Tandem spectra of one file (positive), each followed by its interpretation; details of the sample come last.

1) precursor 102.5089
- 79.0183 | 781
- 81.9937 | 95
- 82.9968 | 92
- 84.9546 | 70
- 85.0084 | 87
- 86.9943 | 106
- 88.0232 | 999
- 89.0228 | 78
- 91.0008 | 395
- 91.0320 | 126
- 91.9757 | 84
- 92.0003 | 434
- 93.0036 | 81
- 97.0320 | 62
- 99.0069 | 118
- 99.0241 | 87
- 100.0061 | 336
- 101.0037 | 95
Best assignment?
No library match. No formula scored well. Eluted at 882 s.

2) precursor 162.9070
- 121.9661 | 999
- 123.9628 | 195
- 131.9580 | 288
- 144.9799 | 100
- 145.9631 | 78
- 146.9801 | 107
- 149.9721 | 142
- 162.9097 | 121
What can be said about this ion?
Reads as inorganic or metal-containing ion. Eluted at 801 s.

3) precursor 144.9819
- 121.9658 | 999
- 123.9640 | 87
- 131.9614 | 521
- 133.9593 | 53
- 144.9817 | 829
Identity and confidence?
Reads as inorganic or metal-containing ion. Eluted at 750 s.

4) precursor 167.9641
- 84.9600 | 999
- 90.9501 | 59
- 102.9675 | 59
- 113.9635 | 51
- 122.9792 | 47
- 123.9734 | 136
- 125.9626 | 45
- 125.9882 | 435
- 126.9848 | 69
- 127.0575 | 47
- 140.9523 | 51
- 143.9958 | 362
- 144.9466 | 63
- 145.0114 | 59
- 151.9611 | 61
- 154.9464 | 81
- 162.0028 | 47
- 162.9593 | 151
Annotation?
Reads as inorganic or metal-containing ion. Eluted at 883 s.

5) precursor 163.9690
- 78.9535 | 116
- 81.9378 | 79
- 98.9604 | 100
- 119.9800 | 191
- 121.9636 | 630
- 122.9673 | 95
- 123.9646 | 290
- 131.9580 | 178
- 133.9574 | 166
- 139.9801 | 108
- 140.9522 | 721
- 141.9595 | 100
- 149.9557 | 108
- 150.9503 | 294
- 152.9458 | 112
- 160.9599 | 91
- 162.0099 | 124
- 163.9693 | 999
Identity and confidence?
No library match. No formula scored well. Mass differences fit CH2O to 133.9574, CO2 to 119.9800. Eluted at 883 s.

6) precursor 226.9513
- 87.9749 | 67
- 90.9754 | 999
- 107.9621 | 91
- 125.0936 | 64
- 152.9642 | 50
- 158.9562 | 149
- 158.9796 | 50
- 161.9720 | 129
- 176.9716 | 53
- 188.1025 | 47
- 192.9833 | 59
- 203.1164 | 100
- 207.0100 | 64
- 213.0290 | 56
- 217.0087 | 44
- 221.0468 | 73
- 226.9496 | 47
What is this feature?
Reads as salt cluster ion (C3HO4F3Na3+). This scan alone may not settle the call. Eluted at 869 s.

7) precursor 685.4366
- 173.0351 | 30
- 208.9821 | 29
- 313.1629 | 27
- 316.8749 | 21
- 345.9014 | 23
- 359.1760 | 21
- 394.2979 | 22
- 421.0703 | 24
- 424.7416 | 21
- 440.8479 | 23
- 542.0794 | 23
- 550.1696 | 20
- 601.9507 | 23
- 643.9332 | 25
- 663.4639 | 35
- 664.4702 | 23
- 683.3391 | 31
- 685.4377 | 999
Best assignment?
The ion is C42H63NaO4P+. Another ion of the same compound would help confirm this. Eluted at 701 s.

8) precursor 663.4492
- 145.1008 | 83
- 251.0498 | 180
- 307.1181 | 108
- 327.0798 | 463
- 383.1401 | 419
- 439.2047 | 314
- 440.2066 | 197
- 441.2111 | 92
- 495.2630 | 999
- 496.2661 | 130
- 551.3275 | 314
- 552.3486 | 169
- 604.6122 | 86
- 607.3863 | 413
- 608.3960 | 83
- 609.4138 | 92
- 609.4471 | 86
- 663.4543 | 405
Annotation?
Likely Tris(2,4-di-tert-butylphenyl)phosphate, CC(C)(C)c1ccc(OP(=O)(Oc2ccc(C(C)(C)C)cc2C(C)(C)C)Oc2ccc(C(C)(C)C)cc2C(C)(C)C)c(C(C)(C)C)c1 (C42H63O4P, [M+H]+). Likely class: Organic phosphoric acids and derivatives. This scan alone may not settle the call. Eluted at 701 s.
Candidates for C42H63O4P [M+H]+, with the chance of each: Tris(2,4-di-tert-butylphenyl)phosphate, CC(C)(C)c1ccc(OP(=O)(Oc2ccc(C(C)(C)C)cc2C(C)(C)C)Oc2ccc(C(C)(C)C)cc2C(C)(C)C)c(C(C)(C)C)c1 0.76; tris(3,5-ditert-butylphenyl) phosphate, CC(C)(C)c1cc(OP(=O)(Oc2cc(C(C)(C)C)cc(C(C)(C)C)c2)Oc2cc(C(C)(C)C)cc(C(C)(C)C)c2)cc(C(C)(C)C)c1 0.03; not listed 0.21

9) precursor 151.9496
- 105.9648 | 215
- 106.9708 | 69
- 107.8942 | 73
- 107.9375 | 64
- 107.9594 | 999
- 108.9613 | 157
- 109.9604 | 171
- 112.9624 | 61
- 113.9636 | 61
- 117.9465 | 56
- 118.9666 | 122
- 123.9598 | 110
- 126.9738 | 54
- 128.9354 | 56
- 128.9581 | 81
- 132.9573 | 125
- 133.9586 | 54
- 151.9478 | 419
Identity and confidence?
Reads as inorganic or metal-containing ion. Eluted at 881 s.

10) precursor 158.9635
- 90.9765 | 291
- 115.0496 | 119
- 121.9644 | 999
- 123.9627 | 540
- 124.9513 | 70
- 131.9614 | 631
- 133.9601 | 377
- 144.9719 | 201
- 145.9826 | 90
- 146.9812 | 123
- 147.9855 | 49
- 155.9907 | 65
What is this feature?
Reads as inorganic or metal-containing ion. Eluted at 865 s.

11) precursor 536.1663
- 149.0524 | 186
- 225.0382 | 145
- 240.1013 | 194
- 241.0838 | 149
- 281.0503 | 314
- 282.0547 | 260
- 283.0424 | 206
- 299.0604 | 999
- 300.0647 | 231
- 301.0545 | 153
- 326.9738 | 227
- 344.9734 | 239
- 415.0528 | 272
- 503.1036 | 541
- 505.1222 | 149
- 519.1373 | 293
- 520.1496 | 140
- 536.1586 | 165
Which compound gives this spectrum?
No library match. No formula scored well. Mass differences fit NH3 to 519.1373, CH5N to 505.1222. Eluted at 814 s.

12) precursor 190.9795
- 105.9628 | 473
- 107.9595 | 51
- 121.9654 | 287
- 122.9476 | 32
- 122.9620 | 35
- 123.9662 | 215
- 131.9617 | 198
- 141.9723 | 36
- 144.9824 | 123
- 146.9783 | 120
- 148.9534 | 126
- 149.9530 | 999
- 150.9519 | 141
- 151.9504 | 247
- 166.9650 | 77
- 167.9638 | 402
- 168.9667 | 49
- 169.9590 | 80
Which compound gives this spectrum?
Reads as inorganic or metal-containing ion. Eluted at 883 s.

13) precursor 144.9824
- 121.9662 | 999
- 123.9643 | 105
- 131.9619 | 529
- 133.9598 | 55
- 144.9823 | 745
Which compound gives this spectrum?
Reads as inorganic or metal-containing ion. Eluted at 802 s.

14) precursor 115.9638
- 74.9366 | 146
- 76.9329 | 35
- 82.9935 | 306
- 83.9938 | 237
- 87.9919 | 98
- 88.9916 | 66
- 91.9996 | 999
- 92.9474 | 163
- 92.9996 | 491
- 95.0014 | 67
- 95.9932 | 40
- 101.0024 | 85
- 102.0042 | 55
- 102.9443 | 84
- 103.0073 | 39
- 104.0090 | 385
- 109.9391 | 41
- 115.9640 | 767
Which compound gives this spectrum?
Reads as inorganic or metal-containing ion. This scan alone may not settle the call. Eluted at 880 s.

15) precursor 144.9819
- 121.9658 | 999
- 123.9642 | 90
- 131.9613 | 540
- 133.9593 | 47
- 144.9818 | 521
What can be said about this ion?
Reads as inorganic or metal-containing ion. Eluted at 730 s.

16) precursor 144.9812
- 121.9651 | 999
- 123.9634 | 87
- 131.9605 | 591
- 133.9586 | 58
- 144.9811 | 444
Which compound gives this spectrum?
Reads as inorganic or metal-containing ion. Eluted at 871 s.

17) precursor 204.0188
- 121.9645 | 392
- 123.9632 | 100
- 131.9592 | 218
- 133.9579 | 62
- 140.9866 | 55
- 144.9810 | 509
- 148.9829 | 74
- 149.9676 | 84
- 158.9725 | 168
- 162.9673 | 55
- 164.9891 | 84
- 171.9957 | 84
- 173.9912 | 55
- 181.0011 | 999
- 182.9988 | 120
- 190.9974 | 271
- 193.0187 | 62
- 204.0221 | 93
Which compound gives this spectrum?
Reads as iron adduct ion (FeC5H12N2O3+). Eluted at 877 s.

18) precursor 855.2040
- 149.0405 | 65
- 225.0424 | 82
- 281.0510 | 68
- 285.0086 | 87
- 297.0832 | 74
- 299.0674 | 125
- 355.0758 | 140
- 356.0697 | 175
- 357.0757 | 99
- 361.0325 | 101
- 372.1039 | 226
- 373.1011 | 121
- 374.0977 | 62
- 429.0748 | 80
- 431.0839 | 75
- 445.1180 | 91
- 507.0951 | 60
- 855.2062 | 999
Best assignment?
Ion formula probably C42H40NaO18+. This scan alone may not settle the call. Eluted at 806 s.

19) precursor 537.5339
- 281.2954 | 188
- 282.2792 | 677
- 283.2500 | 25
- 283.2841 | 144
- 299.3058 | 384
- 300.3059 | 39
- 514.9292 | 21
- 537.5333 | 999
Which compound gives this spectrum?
Tentatively N-[2-(hexadecanoylamino)ethyl]hexadecanamide, CCCCCCCCCCCCCCCC(=O)NCCNC(=O)CCCCCCCCCCCCCCC or a related isomer (C34H68N2O2, [M+H]+). Likely class: Fatty Acyls. Eluted at 857 s.
Candidates for C34H68N2O2 [M+H]+, with the chance of each: N-[2-(hexadecanoylamino)ethyl]hexadecanamide, CCCCCCCCCCCCCCCC(=O)NCCNC(=O)CCCCCCCCCCCCCCC 0.66; not listed 0.34

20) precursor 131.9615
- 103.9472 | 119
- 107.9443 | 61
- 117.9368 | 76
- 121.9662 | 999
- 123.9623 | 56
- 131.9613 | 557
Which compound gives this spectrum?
Reads as inorganic or metal-containing ion. This scan alone may not settle the call. Eluted at 882 s.

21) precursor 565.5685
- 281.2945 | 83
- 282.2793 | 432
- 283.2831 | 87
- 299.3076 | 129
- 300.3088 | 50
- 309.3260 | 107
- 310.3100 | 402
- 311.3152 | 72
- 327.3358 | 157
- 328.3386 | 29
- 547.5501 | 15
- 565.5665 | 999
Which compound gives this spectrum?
Likely N-[2-(hexadecanoylamino)ethyl]octadecanamide, CCCCCCCCCCCCCCCCCC(=O)NCCNC(=O)CCCCCCCCCCCCCCC or a close isomer (C36H72N2O2, [M+H]+). Likely class: Fatty Acyls. Eluted at 790 s.
Candidates for C36H72N2O2 [M+H]+, with the chance of each: N-[2-(hexadecanoylamino)ethyl]octadecanamide, CCCCCCCCCCCCCCCCCC(=O)NCCNC(=O)CCCCCCCCCCCCCCC 0.73; not listed 0.27

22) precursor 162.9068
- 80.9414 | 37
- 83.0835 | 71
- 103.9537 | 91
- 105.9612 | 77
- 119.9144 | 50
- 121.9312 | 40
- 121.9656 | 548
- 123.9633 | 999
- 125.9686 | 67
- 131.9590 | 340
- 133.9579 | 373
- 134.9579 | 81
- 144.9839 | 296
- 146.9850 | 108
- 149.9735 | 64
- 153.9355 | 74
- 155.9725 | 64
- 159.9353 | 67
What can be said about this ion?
Reads as inorganic or metal-containing ion. Eluted at 731 s.

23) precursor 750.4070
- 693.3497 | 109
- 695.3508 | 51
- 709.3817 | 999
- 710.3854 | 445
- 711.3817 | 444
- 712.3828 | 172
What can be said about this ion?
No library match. Formula candidates: C39H60NO13+ (94% of fragment height). Eluted at 827 s.

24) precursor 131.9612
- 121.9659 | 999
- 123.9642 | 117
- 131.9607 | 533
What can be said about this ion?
Reads as inorganic or metal-containing ion. This scan alone may not settle the call. Eluted at 849 s.

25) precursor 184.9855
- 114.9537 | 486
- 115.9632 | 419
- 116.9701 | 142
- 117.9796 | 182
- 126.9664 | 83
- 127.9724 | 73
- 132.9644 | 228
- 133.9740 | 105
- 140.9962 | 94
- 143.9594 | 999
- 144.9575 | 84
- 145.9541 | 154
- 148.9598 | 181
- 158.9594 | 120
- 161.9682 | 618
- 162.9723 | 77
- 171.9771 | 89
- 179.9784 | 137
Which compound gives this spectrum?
Reads as inorganic or metal-containing ion. Eluted at 880 s.

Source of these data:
Source: Citrus sinensis
Mass spectrometer: maXis 4G
Preparation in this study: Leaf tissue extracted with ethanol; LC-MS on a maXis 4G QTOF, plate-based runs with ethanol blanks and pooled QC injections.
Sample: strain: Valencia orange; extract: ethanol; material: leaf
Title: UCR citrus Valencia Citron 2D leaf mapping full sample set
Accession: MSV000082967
